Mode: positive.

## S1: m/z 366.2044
[84.042,15]
[84.083,9]
[86.095,79]
[120.081,63]
[121.084,11]
[136.077,15]
[139.125,11]
[140.071,10] [C7H10NO2+]
[140.107,11] [C8H14NO+]
[142.126,10]
[159.091,11] [C10H11N2+]
[171.151,10]
[185.109,18]
[185.128,59] [C9H17N2O2+]
[213.092,9]
[221.080,9] [C12H13O4+]
[223.153,12] [C10H23O5+]
[233.165,100] [C14H21N2O+]
[234.166,10]
[253.121,46] [C17H17O2+]
[261.161,24]
[262.160,10]
[268.117,13] [C13H18NO5+]
[285.047,9]
[285.168,18] [C15H25O5+]
[303.067,12]
[309.167,10]
[364.218,11]
ID: Likely formula C18H27N3O5 ([M+H]+, ion C18H28N3O5+). A better scan would help confirm this. (p = 0.74). Retention time: 1.9 min.
Possible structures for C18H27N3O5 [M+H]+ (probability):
Leu-Phe-Ser, CC(C)CC(N)C(=O)NC(Cc1ccccc1)C(=O)NC(CO)C(=O)O: 0.13
Leu-Ser-Phe, CC(C)CC(N)C(=O)NC(CO)C(=O)NC(Cc1ccccc1)C(=O)O: 0.13
Ile-Phe-Ser, CCC(C)C(N)C(=O)NC(Cc1ccccc1)C(=O)NC(CO)C(=O)O: 0.09
Phe-Leu-Ser, CC(C)CC(NC(=O)C(N)Cc1ccccc1)C(=O)NC(CO)C(=O)O: 0.06
not listed: 0.59

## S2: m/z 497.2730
[127.086,11] [C6H11N2O+]
[155.082,15] [C7H11N2O2+]
[230.114,100]
[231.117,11]
[240.172,5]
[268.166,5]
[497.273,11] [C22H37N6O7+ precursor]
ID: Tentatively CCC(C)C(NC(=O)C1CCCN1C(=O)CN)C(=O)N1CCCC1C(=O)NC(CC(N)=O)C(=O)O or a related isomer (C22H36N6O7, [M+H]+). (p = 0.52). Retention time: 2.0 min.
Possible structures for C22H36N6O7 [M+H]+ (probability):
CCC(C)C(NC(=O)C1CCCN1C(=O)CN)C(=O)N1CCCC1C(=O)NC(CC(N)=O)C(=O)O: 0.30
CC(C)CC(NC(=O)C1CCCN1C(=O)CN)C(=O)N1CCCC1C(=O)NC(CC(N)=O)C(=O)O (in silico): 0.10
not listed: 0.60

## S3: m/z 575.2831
[116.070,5] [C5H10NO2+]
[120.081,11]
[180.101,8] [C10H14NO2+]
[195.110,6]
[198.112,11] [C10H16NO3+]
[213.125,100] [C13H15N3+•]
[214.124,8]
[216.121,25] [C10H18NO4+]
[217.132,26] [C13H17N2O+]
[226.116,12]
[234.130,8]
[245.129,25] [C14H17N2O2+]
[263.141,6]
[279.174,4] [C20H23O+]
[297.182,10]
[307.163,8]
[331.160,32] [C13H23N4O6+]
[332.160,6] [C17H22N3O4+]
[343.187,9]
[428.218,35] [C23H30N3O5+]
[429.218,9]
[470.243,9]
[489.270,7] [C25H37N4O6+]
[519.277,15] [C26H39N4O7+]
[520.298,4]
[537.296,4]
[558.262,4]
[575.284,60] [C27H39N6O8+ precursor]
ID: Tentatively NC(=O)CCC(NC(=O)C1CCCN1C(=O)C1CCCN1C(=O)C(N)Cc1ccccc1)C(=O)NC(CO)C(=O)O or a related isomer (C27H38N6O8, [M+H]+). (p = 0.70). Retention time: 1.9 min.
Possible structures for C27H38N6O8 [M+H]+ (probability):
NC(=O)CCC(NC(=O)C1CCCN1C(=O)C1CCCN1C(=O)C(N)Cc1ccccc1)C(=O)NC(CO)C(=O)O: 0.70
not listed: 0.30

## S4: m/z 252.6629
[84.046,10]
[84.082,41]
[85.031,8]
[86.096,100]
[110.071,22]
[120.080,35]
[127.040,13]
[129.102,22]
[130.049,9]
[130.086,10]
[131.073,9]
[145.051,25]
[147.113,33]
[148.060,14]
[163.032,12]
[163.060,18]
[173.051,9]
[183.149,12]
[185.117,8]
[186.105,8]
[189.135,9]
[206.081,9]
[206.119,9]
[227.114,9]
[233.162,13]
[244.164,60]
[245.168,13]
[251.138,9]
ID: Unassigned. Retention time: 2.0 min.

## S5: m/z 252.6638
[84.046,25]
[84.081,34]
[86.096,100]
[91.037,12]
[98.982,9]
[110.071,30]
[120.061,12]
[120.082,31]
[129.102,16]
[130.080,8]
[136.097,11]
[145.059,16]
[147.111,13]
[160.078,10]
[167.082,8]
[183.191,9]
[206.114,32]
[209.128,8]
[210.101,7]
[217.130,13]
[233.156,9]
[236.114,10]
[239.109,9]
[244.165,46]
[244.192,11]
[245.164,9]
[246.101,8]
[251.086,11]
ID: No confident match or formula. Retention time: 2.0 min.

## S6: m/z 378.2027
[84.080,3]
[86.098,4]
[91.054,3]
[106.048,4]
[116.071,14] [C5H10NO2+]
[120.079,4]
[133.060,3]
[136.076,16] [C8H10NO+]
[153.066,4]
[155.084,5] [C12H11+]
[156.077,4]
[159.090,3]
[169.136,17]
[181.099,3]
[182.083,4]
[197.128,17] [C10H17N2O2+]
[226.112,5]
[233.131,11] [C18H17+]
[235.142,5] [C13H19N2O2+]
[244.168,4]
[263.130,3]
[279.133,100] [C14H19N2O4+]
[280.136,9]
[281.138,4]
[376.179,4]
[376.206,6]
[378.203,37] [C19H28N3O5+ precursor]
ID: Tentatively Val-Pro-Tyr, CC(C)C(N)C(=O)N1CCCC1C(=O)NC(Cc1ccc(O)cc1)C(=O)O or a related isomer (C19H27N3O5, [M+H]+). (p = 0.51). Retention time: 1.9 min.
Possible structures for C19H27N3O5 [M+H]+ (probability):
Val-Pro-Tyr, CC(C)C(N)C(=O)N1CCCC1C(=O)NC(Cc1ccc(O)cc1)C(=O)O: 0.51
not listed: 0.49

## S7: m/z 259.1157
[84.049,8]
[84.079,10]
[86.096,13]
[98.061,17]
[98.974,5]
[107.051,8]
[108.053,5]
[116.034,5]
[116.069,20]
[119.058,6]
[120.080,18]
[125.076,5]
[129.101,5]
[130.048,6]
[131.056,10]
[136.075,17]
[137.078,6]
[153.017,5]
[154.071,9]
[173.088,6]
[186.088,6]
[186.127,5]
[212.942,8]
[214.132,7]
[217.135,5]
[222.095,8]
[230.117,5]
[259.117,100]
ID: Low-mass fragments fit 98.061 C5H8NO+, 86.096 C5H12N+. Possible markers: 86.096 (leucine or isoleucine immonium). Retention time: 2.0 min.

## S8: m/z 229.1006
[125.070,31] [C6H9N2O+]
[153.104,10]
[181.097,100] [C9H13N2O2+]
[182.100,9]
[229.101,49] [C10H17N2O2S+ precursor]
ID: Tentatively cyclo(methionylpropyl), CSCCC1NC(=O)C2CCCN2C1=O or a related isomer (C10H16N2O2S, [M+H]+). (p = 0.60). Retention time: 1.8 min.
Possible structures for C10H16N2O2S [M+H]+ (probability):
cyclo(methionylpropyl), CSCCC1NC(=O)C2CCCN2C1=O: 0.60
not listed: 0.40

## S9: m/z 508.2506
[83.061,2] [C4H7N2+]
[86.096,8] [C5H12N+]
[110.071,37] [C5H8N3+]
[111.075,2]
[116.071,2] [C5H10NO2+]
[120.080,4]
[141.102,5] [C7H13N2O+]
[157.097,1]
[167.083,1]
[169.060,2] [C7H9N2O3+]
[169.097,4] [C8H13N2O2+]
[207.113,2] [C11H15N2O2+]
[209.103,2]
[227.115,17]
[228.115,2]
[235.111,1]
[253.119,1]
[256.128,5]
[263.140,3]
[375.202,2] [C19H27N4O4+]
[391.209,7] [C18H27N6O4+]
[392.210,1]
[403.204,2]
[419.202,11] [C19H27N6O5+]
[420.205,3]
[437.205,4] [C20H29N4O7+]
[490.240,2] [C22H32N7O6+]
[508.251,100] [C22H34N7O7+ precursor]
ID: Likely formula C22H33N7O7 ([M+H]+, ion C22H34N7O7+). (p = 0.90). Retention time: 2.0 min.
Possible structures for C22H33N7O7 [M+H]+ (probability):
CC(C)CC(NC(=O)CNC(=O)C1CCC(=O)N1)C(=O)NC(Cc1cnc[nH]1)C(=O)NC(C)C(=O)O (in silico): 0.07
CCC(C)C(NC(=O)CNC(=O)C1CCC(=O)N1)C(=O)NC(Cc1cnc[nH]1)C(=O)NC(C)C(=O)O (in silico): 0.05
not listed: 0.88

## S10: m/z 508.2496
[83.058,1]
[86.096,7] [C5H12N+]
[93.043,2]
[110.071,37] [C5H8N3+]
[111.075,3]
[116.069,1]
[120.079,5]
[141.067,2] [C6H9N2O2+]
[141.100,2]
[156.075,2] [C6H10N3O2+]
[157.097,1]
[169.097,4] [C8H13N2O2+]
[207.112,2] [C11H15N2O2+]
[209.101,3]
[227.114,13] [C9H15N4O3+]
[228.119,2]
[234.126,1]
[256.129,2]
[263.140,3]
[375.208,2]
[391.210,7]
[403.196,3] [C20H27N4O5+]
[419.205,11]
[420.213,2]
[437.203,4] [C20H29N4O7+]
[490.236,3] [C22H32N7O6+]
[491.239,2]
[508.250,100] [C22H34N7O7+ precursor]
ID: Likely formula C22H33N7O7 ([M+H]+, ion C22H34N7O7+). Likely class: Polypeptides. (p = 0.89). Retention time: 2.0 min.
Possible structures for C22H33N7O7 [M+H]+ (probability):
CCC(C)C(NC(=O)CNC(=O)C1CCC(=O)N1)C(=O)NC(Cc1cnc[nH]1)C(=O)NC(C)C(=O)O (in silico): 0.21
not listed: 0.79

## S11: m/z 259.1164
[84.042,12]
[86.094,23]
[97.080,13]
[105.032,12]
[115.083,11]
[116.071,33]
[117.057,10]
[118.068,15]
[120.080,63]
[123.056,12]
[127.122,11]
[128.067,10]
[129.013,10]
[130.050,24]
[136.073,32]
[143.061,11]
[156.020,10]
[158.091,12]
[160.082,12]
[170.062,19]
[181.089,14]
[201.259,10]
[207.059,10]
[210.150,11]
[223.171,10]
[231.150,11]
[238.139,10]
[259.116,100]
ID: Low-mass fragments fit 127.122 C7H15N2+, 116.071 C5H10NO2+. Retention time: 2.0 min.

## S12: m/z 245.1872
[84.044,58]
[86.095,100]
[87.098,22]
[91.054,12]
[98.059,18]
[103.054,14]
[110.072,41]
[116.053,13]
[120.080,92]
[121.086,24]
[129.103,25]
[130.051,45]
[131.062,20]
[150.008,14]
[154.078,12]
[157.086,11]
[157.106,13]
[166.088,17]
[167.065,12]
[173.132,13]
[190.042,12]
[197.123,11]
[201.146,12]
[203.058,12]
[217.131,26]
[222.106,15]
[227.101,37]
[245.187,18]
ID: Ion formula C12H25N2O3+; adduct and structure open. A better scan would help confirm this. Retention time: 1.9 min.

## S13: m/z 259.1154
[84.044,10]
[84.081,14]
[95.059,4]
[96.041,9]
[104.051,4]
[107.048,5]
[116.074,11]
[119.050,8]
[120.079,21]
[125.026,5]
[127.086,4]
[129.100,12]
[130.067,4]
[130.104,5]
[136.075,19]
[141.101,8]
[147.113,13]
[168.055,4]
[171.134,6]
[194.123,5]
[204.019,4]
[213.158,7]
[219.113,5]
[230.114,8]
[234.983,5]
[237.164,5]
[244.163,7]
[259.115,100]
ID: Low-mass fragments fit 84.081 C5H10N+, 84.044 C4H6NO+. Possible markers: 84.081 (lysine or pipecolate immonium), 84.044 (glutamate or glutamine fragment). Retention time: 2.0 min.

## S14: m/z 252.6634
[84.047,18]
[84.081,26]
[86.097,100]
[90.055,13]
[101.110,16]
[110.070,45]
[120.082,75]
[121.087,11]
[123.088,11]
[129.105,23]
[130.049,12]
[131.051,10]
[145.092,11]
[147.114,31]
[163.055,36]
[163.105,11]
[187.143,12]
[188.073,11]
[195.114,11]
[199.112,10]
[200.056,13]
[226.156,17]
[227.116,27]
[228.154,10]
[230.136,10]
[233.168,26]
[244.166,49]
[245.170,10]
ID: No confident match or formula. Retention time: 2.0 min.

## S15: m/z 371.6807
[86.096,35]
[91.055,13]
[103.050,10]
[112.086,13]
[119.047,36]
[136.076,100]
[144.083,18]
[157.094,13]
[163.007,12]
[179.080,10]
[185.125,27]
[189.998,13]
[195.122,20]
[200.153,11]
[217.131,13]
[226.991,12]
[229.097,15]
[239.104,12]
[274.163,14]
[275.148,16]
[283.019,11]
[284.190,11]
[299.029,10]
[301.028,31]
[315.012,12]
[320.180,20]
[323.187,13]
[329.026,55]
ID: Low-mass fragments fit 136.076 C8H10NO+, 86.096 C5H12N+. Possible markers: 136.076 (tyrosine immonium), 86.096 (leucine or isoleucine immonium). Retention time: 1.9 min.

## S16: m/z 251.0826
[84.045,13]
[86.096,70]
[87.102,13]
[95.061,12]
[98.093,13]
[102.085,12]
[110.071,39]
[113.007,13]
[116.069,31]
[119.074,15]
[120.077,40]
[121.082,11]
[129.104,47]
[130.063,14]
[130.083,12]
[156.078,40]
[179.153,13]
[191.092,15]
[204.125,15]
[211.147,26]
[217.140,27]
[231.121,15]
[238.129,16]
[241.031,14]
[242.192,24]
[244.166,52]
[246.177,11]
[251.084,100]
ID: Low-mass fragments fit 95.061 C5H7N2+, 86.096 C5H12N+, 84.045 C4H6NO+. Possible markers: 86.096 (leucine or isoleucine immonium), 84.045 (glutamate or glutamine fragment). Retention time: 1.8 min.

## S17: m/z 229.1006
[125.071,35] [C6H9N2O+]
[153.101,9] [C8H13N2O+]
[181.097,100] [C9H13N2O2+]
[182.100,7]
[229.100,50] [C10H17N2O2S+ precursor]
ID: Tentatively cyclo(methionylpropyl), CSCCC1NC(=O)C2CCCN2C1=O or a related isomer (C10H16N2O2S, [M+H]+). (p = 0.60). Retention time: 1.8 min.
Possible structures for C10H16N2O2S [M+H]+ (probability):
cyclo(methionylpropyl), CSCCC1NC(=O)C2CCCN2C1=O: 0.60
not listed: 0.40

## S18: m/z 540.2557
[84.078,11]
[110.070,15]
[116.070,19] [C5H10NO2+]
[136.076,41] [C8H10NO+]
[150.093,40]
[182.123,13]
[187.074,17]
[198.115,26] [C13H14N2+•]
[214.085,12] [C13H12NO2+]
[216.124,100] [C13H16N2O+•]
[229.103,11] [C6H17N2O7+]
[237.058,13]
[244.127,13] [C10H18N3O4+]
[245.096,11]
[262.109,22] [C17H14N2O+•]
[303.068,17]
[313.157,43]
[331.064,16] [C13H15O10+]
[341.149,40]
[343.163,18] [C19H23N2O4+]
[371.162,15]
[373.175,35] [C20H25N2O5+]
[379.181,18]
[407.186,14] [C16H29N3O9+•]
[456.210,67] [C24H30N3O6+]
[457.216,22]
[486.224,21] [C25H32N3O7+]
[504.239,16]
ID: Likely formula C25H37N3O10 ([M+H]+, ion C25H38N3O10+). Likely class: Carboxylic acids and derivatives. A better scan would help confirm this. (p = 0.90). Retention time: 1.9 min.
Possible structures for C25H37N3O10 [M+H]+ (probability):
CC(C)C(NCC(=O)C(O)C(O)C(O)CO)C(=O)NC(Cc1ccc(O)cc1)C(=O)N1CCCC1C(=O)O (in silico): 0.12
CC(C)C(NC(=O)C(Cc1ccc(O)cc1)NCC(=O)C(O)C(O)C(O)CO)C(=O)N1CCCC1C(=O)O (in silico): 0.03
not listed: 0.85

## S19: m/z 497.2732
[127.086,17] [C6H11N2O+]
[155.082,14] [C7H11N2O2+]
[213.088,3]
[230.114,100]
[231.119,11]
[240.170,4]
[268.164,5] [C13H22N3O3+]
[343.199,4]
[497.272,14]
ID: Tentatively CCC(C)C(NC(=O)C1CCCN1C(=O)CN)C(=O)N1CCCC1C(=O)NC(CC(N)=O)C(=O)O or a related isomer (C22H36N6O7, [M+H]+). (p = 0.52). Retention time: 1.9 min.
Possible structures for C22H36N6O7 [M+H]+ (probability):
CCC(C)C(NC(=O)C1CCCN1C(=O)CN)C(=O)N1CCCC1C(=O)NC(CC(N)=O)C(=O)O: 0.30
CC(C)CC(NC(=O)C1CCCN1C(=O)CN)C(=O)N1CCCC1C(=O)NC(CC(N)=O)C(=O)O (in silico): 0.10
not listed: 0.60

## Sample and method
Species named by the depositors: Homo sapiens
Mass spectrometer: maXis
Preparation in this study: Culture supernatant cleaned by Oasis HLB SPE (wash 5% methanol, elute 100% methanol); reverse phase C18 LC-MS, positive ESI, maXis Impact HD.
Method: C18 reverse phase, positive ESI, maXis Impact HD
Setting: anaerobic
Extract: SPE, 100% methanol elution
Strain: Bacteroides eggerthii 1 2 48FAA
Medium: tryptic soy broth
Material: culture supernatant
Title: HMP cultures full set
